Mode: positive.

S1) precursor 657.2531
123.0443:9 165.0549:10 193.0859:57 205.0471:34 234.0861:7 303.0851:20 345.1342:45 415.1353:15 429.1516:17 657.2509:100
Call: C32H42NaO13+; most likely C32H42O13 as [M+Na]+. No structure assigned. A better scan would help confirm this. Estimated probability 0.76. Eluted at 320 s.
Peaks:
123.0443 C7H7O2+
165.0549 C9H9O3+
193.0859 C11H13O3+
205.0471 C9H10NaO4+
234.0861 C11H15NaO4+•
345.1342 C19H21O6+
415.1353 C20H24NaO8+
429.1516 C21H26NaO8+
657.2509 C32H42NaO13+ precursor
Possible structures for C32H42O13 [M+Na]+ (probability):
COc1cc(C(O)C(CO)Oc2c(OC)cc(C(O)C(CO)Oc3c(OC)cc(CCCO)cc3OC)cc2OC)ccc1O (in silico), p=10%
none of these, p=90%

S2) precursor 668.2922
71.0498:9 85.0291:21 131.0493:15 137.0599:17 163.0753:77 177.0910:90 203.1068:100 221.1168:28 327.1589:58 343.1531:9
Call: Fragments with one fitting formula: 85.0291 C4H5O2+, 71.0498 C4H7O+. Tentative formulas, best first: C32H46NO14+, score 0.28. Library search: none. Eluted at 324 s.

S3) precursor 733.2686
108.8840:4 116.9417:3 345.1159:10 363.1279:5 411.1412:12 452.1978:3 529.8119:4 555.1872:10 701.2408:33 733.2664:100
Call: Best ion formula, uncertain: C34H46NaO16+. Estimated probability 0.74. Eluted at 324 s.
Peaks:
345.1159 C13H22NaO9+
411.1412 C21H24NaO7+
701.2408 C33H42NaO15+ loss of CH4O
733.2664 C34H46NaO16+ precursor

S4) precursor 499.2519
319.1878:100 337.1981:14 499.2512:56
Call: Best ion formula, uncertain: C23H40NaO10+. Estimated probability 0.87. Eluted at 327 s.
Peaks:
319.1878 C17H28NaO4+
337.1981 C17H30NaO5+
499.2512 C23H40NaO10+ precursor

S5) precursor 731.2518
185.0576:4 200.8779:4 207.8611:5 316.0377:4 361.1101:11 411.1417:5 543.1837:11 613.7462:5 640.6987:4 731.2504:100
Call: Best ion formula, uncertain: C34H44NaO16+. Estimated probability 0.87. Eluted at 327 s.
Peaks:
185.0576 C10H10NaO2+
361.1101 C13H22NaO10+
731.2504 C34H44NaO16+ precursor

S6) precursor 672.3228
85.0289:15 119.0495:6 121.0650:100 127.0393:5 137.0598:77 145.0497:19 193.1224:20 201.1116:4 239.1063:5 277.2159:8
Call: C32H50NO14+; most likely C32H46O14 as [M+NH4]+. No structure assigned. Class: Lignan glycosides. A better scan would help confirm this. Estimated probability 0.88. Eluted at 328 s.
Peaks:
85.0289 C4H5O2+
119.0495 C8H7O+
121.0650 C8H9O+
127.0393 C6H7O3+
145.0497 C6H9O4+
193.1224 C12H17O2+
239.1063 C16H15O2+
277.2159 C18H29O2+

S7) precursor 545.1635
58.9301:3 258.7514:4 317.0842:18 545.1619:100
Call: Best ion formula, uncertain: C25H30NaO12+. Estimated probability 0.83. Eluted at 331 s.
Peaks:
317.0842 C11H18NaO9+
545.1619 C25H30NaO12+ precursor
Possible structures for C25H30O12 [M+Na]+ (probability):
Lysidiside l, Oc1ccc(C=Cc2cc(O)cc(OC3OC(COC4OCC(O)C(O)C4O)C(O)C(O)C3O)c2)cc1, p=14%
Lysidiside m, OCC1OC(OC2C(Oc3cc(O)cc(C=Cc4ccc(O)cc4)c3)OCC(O)C2O)C(O)C(O)C1O, p=3%
none of these, p=83%

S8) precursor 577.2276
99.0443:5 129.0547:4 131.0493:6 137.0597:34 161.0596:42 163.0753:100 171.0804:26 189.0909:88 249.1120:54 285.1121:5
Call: Best ion formula, uncertain: C29H37O12+. Estimated probability 0.65. Eluted at 332 s.
Peaks:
99.0443 C5H7O2+
131.0493 C9H7O+
161.0596 C10H9O2+
163.0753 C10H11O2+
171.0804 C12H11O+
189.0909 C12H13O2+
249.1120 C14H17O4+
285.1121 C17H17O4+

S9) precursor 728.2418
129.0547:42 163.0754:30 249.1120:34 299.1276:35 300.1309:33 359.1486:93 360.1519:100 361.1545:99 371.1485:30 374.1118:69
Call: Best ion formula, uncertain: C32H42NO18+. A better scan would help confirm this. Estimated probability 0.66. Eluted at 332 s.
Peaks:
129.0547 C6H9O3+
163.0754 C10H11O2+
249.1120 C14H17O4+
299.1276 C18H19O4+
300.1309 C10H22NO9+
359.1486 C20H23O6+
360.1519 C12H26NO11+
361.1545 C19H23NO6+•
371.1485 C21H23O6+

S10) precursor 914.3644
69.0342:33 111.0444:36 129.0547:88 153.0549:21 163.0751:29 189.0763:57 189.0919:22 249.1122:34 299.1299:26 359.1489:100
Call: Best ion formula, uncertain: C42H60NO21+. Estimated probability 0.58. Eluted at 332 s.
Peaks:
69.0342 C4H5O+
111.0444 C6H7O2+
129.0547 C6H9O3+
153.0549 C8H9O3+
163.0751 C10H11O2+
189.0763 C8H13O5+
189.0919 C12H13O2+
249.1122 C14H17O4+
299.1299 C18H19O4+
359.1489 C20H23O6+

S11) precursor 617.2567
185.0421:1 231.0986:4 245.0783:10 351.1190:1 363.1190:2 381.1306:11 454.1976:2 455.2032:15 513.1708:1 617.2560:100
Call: C30H42NaO12+; most likely C30H42O12 as [M+Na]+. No structure assigned. Estimated probability 0.90. Eluted at 334 s.
Peaks:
185.0421 C6H10NaO5+
231.0986 C12H16NaO3+
245.0783 C12H14NaO4+
351.1190 C19H20NaO5+
363.1190 C20H20NaO5+
381.1306 C20H22NaO6+
455.2032 C24H32NaO7+
513.1708 C25H30NaO10+
617.2560 C30H42NaO12+ precursor

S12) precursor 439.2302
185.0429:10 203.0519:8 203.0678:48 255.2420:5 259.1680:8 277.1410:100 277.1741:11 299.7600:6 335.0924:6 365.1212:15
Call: Best ion formula, uncertain: C21H36NaO8+. Estimated probability 0.64. Eluted at 335 s.
Peaks:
185.0429 C6H10NaO5+
203.0519 C6H12NaO6+
203.0678 C10H12NaO3+
259.1680 C15H24NaO2+
277.1410 C14H22NaO4+

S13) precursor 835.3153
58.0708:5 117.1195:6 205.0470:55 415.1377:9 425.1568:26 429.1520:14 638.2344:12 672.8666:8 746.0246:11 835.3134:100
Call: C42H52NaO16+; most likely C42H52O16 as [M+Na]+. No structure assigned. Estimated probability 0.74. Eluted at 335 s.
Peaks:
205.0470 C9H10NaO4+
425.1568 C22H26NaO7+
429.1520 C21H26NaO8+
835.3134 C42H52NaO16+ precursor
Possible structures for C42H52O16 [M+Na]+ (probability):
COc1cc(C(O)C(CO)Oc2c(OC)cc(C(O)C(CO)Oc3c(OC)cc(C4Oc5c(OC)cc(CCCO)cc5C4CO)cc3OC)cc2OC)ccc1O (in silico), p=20%
none of these, p=80%

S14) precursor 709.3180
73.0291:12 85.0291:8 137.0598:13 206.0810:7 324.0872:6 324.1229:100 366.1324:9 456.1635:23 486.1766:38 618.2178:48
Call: Fragments with one fitting formula: 85.0291 C4H5O2+, 73.0291 C3H5O2+. No formula scored well. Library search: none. Eluted at 342 s.

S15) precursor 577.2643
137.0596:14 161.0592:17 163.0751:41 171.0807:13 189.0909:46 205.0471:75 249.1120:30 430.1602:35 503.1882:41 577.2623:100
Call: Best ion formula, uncertain: C30H41O11+. A better scan would help confirm this. Estimated probability 0.90. Eluted at 344 s.
Peaks:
161.0592 C10H9O2+
163.0751 C10H11O2+
171.0807 C12H11O+
189.0909 C12H13O2+
249.1120 C14H17O4+
430.1602 C23H26O8+•
577.2623 C30H41O11+ precursor

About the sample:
Organism or sample type: Illicium verum
MS platform: Orbitrap Fusion
Setting: botanical garden, adult live plants
Material: leaf
Project: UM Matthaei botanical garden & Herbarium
